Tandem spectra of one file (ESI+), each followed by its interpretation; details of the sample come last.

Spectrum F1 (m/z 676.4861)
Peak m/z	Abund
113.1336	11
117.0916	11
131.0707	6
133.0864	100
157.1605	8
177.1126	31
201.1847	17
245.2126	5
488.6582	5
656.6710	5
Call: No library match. No confident formula. Fragments with one fitting formula: 133.0864 C6H13O3+, 131.0707 C6H11O3+, 117.0916 C6H13O2+. Commonly read as 133.0864 (polyethylene glycol unit), though other structures fit. Observed at 4.3 min.

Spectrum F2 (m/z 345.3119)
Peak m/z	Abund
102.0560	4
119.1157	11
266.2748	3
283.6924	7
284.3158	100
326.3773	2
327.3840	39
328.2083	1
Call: Ion formula probably C19H41N2O3+. This scan alone may not settle the call. Observed at 4.3 min.

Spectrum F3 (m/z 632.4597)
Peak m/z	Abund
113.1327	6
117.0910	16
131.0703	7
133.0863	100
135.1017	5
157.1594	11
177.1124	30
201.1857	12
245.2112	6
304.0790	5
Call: Tentatively CCCCCCCCOCCOCCOCCOCCOCCOCCOCCOCCOCCOCCOCCO (C30H62O12, [M+NH4]+). Class: Organooxygen compounds. Confidence 0.64. Observed at 4.4 min.
Peak formulas, by exact mass: 113.1327 = C8H17+; 117.0910 = C6H13O2+; 131.0703 = C6H11O3+; 133.0863 = C6H13O3+; 135.1017 = C6H15O3+; 157.1594 = C10H21O+; 177.1124 = C8H17O4+; 201.1857 = C12H25O2+; 245.2112 = C14H29O3+
Ranked candidates for C30H62O12 [M+NH4]+: CCCCCCCCOCCOCCOCCOCCOCCOCCOCCOCCOCCOCCOCCO 0.64; not listed 0.36

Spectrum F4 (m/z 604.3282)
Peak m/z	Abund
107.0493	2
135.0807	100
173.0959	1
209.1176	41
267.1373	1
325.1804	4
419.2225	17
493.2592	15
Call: [M+NH4]+ of C36H42O7, probably CC(C)(c1ccc(O)cc1)c1ccc(OCC(O)COc2ccc(C(C)(C)c3ccc(OCC(O)CO)cc3)cc2)cc1. Class: Benzene and substituted derivatives. Confidence 0.75. Observed at 4.4 min.
Peak formulas, by exact mass: 135.0807 = C9H11O+ (piece *C(C)(C)c1ccc(O)cc1); 209.1176 = C12H17O3+ (piece *C(C)(C)c1ccc(OCC(O)CO)cc1); 325.1804 = C21H25O3+; 419.2225 = C27H31O4+; 493.2592 = C30H37O6+
Ranked candidates for C36H42O7 [M+NH4]+: CC(C)(c1ccc(O)cc1)c1ccc(OCC(O)COc2ccc(C(C)(C)c3ccc(OCC(O)CO)cc3)cc2)cc1 0.75; CC(C)(c1ccc(OCC(O)CO)cc1)c1ccc(Oc2ccc(C(C)(C)c3ccc(OCC(O)CO)cc3)cc2)cc1 0.04; not listed 0.21

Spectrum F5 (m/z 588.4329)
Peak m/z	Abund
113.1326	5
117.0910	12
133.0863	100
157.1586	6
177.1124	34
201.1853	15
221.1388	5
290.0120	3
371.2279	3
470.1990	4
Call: Tentatively CCCCCCCCOCCOCCOCCOCCOCCOCCOCCOCCOCCOCCO (C28H58O11, [M+NH4]+). Class: Organooxygen compounds. Confidence 0.59. Observed at 4.4 min.
Peak formulas, by exact mass: 113.1326 = C8H17+; 117.0910 = C6H13O2+; 133.0863 = C6H13O3+; 157.1586 = C10H21O+; 177.1124 = C8H17O4+; 201.1853 = C12H25O2+; 221.1388 = C10H21O5+
Ranked candidates for C28H58O11 [M+NH4]+: CCCCCCCCOCCOCCOCCOCCOCCOCCOCCOCCOCCOCCO 0.59; CCCCC(CC)COCCOCCOCCOCCOCCOCCOCCOCCOCCOCCO 0.05; not listed 0.36

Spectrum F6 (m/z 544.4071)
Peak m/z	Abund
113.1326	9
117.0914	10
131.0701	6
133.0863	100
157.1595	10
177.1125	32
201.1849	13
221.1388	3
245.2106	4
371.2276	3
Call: Tentatively CCCCCCCCOCCOCCOCCOCCOCCOCCOCCOCCOCCO (C26H54O10, [M+NH4]+). Class: Organooxygen compounds. Confidence 0.54. Observed at 4.5 min.
Peak formulas, by exact mass: 113.1326 = C8H17+; 117.0914 = C6H13O2+; 131.0701 = C6H11O3+; 133.0863 = C6H13O3+; 157.1595 = C10H21O+; 177.1125 = C8H17O4+; 201.1849 = C12H25O2+
Ranked candidates for C26H54O10 [M+NH4]+: CCCCCCCCOCCOCCOCCOCCOCCOCCOCCOCCOCCO 0.54; CCCCC(CC)COCCOCCOCCOCCOCCOCCOCCOCCOCCO 0.06; not listed 0.40

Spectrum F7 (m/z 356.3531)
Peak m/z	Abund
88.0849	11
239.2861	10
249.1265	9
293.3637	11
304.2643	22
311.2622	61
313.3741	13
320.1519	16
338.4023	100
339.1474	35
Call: Ion formula probably C22H46NO2+. Some main peaks are unassigned, so the spectrum may be mixed. Observed at 4.5 min.

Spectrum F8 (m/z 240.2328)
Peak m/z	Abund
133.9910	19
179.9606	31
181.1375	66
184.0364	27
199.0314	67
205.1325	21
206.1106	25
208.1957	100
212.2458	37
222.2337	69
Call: Ion formula probably C15H30NO+. This scan alone may not settle the call. Some main peaks are unassigned, so the spectrum may be mixed. Observed at 4.6 min.

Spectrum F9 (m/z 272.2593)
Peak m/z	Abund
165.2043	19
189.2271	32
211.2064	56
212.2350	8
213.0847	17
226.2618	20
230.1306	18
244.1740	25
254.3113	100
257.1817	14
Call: Composition C16H34NO2+; not identified further. Some main peaks are unassigned, so the spectrum may be mixed. Observed at 4.6 min.

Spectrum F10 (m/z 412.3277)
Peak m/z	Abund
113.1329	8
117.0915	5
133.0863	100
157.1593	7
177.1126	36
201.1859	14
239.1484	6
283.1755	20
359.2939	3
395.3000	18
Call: Tentatively CCCCCCCCOCCOCCOCCOCCOCCOCCO (C20H42O7, [M+NH4]+). Class: Organooxygen compounds. Confidence 0.54. Observed at 4.7 min.
Peak formulas, by exact mass: 113.1329 = C8H17+; 117.0915 = C6H13O2+; 133.0863 = C6H13O3+; 157.1593 = C10H21O+; 177.1126 = C8H17O4+; 201.1859 = C12H25O2+; 283.1755 = C12H27O7+; 395.3000 = C20H43O7+
Ranked candidates for C20H42O7 [M+NH4]+: CCCCCCCCOCCOCCOCCOCCOCCOCCO 0.54; not listed 0.46

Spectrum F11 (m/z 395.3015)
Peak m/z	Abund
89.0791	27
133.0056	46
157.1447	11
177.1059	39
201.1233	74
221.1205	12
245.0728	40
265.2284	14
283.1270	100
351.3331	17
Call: Ion formula probably C20H43O7+. This scan alone may not settle the call. Some main peaks are unassigned, so the spectrum may be mixed. Observed at 4.8 min.

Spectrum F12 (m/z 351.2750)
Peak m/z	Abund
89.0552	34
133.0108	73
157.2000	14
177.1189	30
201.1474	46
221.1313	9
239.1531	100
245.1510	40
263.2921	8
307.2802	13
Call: Ion formula probably C18H39O6+. Some main peaks are unassigned, so the spectrum may be mixed. Observed at 4.8 min.

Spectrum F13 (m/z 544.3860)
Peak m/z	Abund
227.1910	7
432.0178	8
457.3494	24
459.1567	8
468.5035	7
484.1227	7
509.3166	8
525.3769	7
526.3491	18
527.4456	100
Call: Ion formula probably C29H54NO8+. This scan alone may not settle the call. Some main peaks are unassigned, so the spectrum may be mixed. Observed at 4.8 min.

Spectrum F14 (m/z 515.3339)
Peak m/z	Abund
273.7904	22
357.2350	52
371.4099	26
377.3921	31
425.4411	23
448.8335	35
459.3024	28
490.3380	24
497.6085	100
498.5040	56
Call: Composition C26H47N2O8+; not identified further. Another ion of the same compound would help confirm this. Some main peaks are unassigned, so the spectrum may be mixed. Observed at 4.9 min.

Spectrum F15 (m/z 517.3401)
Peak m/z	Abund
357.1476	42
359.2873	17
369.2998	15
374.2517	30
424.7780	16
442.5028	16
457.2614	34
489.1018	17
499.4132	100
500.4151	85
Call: Ion formula probably C28H45N4O5+. This scan alone may not settle the call. Some main peaks are unassigned, so the spectrum may be mixed. Observed at 4.9 min.

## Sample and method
Sample origin: Homo sapiens
Mass spectrometer: LTQ Orbitrap Velos
Preparation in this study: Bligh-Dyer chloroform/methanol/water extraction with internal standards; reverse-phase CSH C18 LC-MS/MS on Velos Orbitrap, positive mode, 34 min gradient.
Sample: strain: HEK293T; material: cells; treatment: viral protein NSP5 C145A mutant plasmid; time: 48 h
Project: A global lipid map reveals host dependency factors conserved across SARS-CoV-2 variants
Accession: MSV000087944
